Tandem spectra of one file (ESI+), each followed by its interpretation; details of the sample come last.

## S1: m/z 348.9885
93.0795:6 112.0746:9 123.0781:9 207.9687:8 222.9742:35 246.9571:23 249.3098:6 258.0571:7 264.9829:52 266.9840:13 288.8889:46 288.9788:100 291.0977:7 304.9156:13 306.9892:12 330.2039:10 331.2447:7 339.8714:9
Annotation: Likely inorganic or metal-containing ion. RT = 5095 s

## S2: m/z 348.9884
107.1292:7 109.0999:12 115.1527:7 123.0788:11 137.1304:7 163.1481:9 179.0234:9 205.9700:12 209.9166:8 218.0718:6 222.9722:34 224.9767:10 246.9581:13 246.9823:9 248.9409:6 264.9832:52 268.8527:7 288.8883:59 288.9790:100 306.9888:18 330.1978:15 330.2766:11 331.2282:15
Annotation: Likely inorganic or metal-containing ion. RT = 5158 s

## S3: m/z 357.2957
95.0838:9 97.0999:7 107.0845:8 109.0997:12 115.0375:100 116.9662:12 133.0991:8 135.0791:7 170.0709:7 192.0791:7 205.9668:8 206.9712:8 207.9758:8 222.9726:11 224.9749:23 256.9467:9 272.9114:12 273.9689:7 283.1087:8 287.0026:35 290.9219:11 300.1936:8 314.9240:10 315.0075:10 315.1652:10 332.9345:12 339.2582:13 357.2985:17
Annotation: No confident match or formula. RT = 5073 s

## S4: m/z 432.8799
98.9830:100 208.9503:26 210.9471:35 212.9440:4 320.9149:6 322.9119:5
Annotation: Likely inorganic or metal-containing ion. RT = 5135 s

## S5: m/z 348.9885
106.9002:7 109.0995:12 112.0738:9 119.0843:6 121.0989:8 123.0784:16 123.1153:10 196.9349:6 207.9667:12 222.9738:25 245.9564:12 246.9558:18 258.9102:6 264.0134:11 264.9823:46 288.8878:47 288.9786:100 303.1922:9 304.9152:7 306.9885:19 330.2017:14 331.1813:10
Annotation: Likely inorganic or metal-containing ion. RT = 5215 s

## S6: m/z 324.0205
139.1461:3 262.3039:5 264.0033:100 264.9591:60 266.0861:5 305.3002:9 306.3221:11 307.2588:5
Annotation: Likely inorganic or metal-containing ion. This scan alone may not settle the call. RT = 5193 s

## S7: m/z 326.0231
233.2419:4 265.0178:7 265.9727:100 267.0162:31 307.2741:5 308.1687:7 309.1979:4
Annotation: Likely inorganic or metal-containing ion. This scan alone may not settle the call. RT = 5126 s

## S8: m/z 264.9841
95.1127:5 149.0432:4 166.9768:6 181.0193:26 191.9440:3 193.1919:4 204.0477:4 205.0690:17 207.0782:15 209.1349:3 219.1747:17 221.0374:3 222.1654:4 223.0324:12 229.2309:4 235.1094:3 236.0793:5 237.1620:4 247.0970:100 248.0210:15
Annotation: Likely inorganic or metal-containing ion. This scan alone may not settle the call. RT = 5130 s

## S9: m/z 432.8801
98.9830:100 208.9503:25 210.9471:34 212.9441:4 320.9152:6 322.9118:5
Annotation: Likely inorganic or metal-containing ion. RT = 5072 s

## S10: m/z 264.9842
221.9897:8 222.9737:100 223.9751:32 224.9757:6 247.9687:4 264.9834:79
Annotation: Likely inorganic or metal-containing ion. RT = 5068 s

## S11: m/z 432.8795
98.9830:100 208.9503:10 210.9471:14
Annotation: Likely inorganic or metal-containing ion. RT = 5195 s

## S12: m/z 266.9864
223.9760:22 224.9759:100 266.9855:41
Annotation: Likely inorganic or metal-containing ion. RT = 5123 s

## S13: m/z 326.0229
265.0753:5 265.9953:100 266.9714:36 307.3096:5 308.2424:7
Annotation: Likely inorganic or metal-containing ion. This scan alone may not settle the call. RT = 5186 s

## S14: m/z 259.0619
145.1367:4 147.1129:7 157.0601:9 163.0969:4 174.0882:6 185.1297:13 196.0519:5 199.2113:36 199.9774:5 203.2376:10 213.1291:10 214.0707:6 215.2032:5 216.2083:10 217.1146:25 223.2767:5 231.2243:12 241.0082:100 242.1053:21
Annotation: No annotation. RT = 5173 s

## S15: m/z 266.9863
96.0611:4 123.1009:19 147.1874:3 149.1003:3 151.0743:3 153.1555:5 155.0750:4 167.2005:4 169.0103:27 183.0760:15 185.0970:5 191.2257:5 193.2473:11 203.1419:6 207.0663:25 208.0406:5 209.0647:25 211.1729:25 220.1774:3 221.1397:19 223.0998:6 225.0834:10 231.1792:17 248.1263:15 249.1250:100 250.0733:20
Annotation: Likely inorganic or metal-containing ion. This scan alone may not settle the call. RT = 5064 s

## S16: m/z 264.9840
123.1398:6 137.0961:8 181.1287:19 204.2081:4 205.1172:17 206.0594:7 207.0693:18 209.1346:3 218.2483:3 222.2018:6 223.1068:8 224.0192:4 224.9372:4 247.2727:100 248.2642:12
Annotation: Likely inorganic or metal-containing ion. This scan alone may not settle the call. RT = 5191 s

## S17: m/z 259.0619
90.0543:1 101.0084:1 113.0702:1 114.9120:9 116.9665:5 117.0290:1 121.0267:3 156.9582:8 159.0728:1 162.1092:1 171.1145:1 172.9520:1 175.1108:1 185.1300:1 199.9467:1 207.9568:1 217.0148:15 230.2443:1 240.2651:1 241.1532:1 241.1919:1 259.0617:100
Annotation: Mass differences fit C3H6 to 217.0148. RT = 5111 s

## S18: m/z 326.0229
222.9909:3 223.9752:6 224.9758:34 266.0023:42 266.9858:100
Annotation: Likely inorganic or metal-containing ion. RT = 5064 s

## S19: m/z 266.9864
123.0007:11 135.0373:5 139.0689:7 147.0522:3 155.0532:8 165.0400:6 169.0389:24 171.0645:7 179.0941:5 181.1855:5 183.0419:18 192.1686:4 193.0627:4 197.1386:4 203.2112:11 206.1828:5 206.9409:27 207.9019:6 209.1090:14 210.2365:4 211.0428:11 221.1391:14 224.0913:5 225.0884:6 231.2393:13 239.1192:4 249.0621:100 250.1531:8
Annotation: Likely inorganic or metal-containing ion. This scan alone may not settle the call. RT = 5185 s

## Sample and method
Species: Homo sapiens
Instrument: LTQ Orbitrap Velos
Strain: Calu-3
Method: lipidomics LC-MS/MS, positive mode, C18 column, LTQ Orbitrap Velos
Time: 48 h
Treatment: mock infection
Material: cultured lung cells, lipid extract
Extract: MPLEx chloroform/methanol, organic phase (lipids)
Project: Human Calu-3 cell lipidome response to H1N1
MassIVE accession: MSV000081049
